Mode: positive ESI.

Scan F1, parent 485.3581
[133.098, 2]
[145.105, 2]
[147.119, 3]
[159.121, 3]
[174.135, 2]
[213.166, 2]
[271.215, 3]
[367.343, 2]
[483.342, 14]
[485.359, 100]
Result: No formula scored well. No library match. RT = 374 s

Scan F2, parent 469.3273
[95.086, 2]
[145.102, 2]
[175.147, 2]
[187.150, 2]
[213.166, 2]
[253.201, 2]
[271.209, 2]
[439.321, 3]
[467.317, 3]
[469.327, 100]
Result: Ion formula probably C28H46NaO4+. RT = 365 s

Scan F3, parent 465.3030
[109.103, 81]
[135.118, 73] "C10H15+"
[145.101, 68] "C11H13+"
[147.117, 96] "C11H15+"
[159.119, 75] "C9H19S+"
[161.134, 100] "C12H17+"
[173.136, 74] "C10H21S+"
[175.152, 79] "C10H23S+"
[215.180, 85] "C16H23+"
[255.208, 76] "C19H27+"
Result: Ion formula probably C27H45O4S+. RT = 372 s

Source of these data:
Source given for the study: animalia
Instrument: maXis
Preparation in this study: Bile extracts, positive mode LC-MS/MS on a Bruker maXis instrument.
Method: positive mode LC-MS/MS, maXis
Material: bile
Dataset: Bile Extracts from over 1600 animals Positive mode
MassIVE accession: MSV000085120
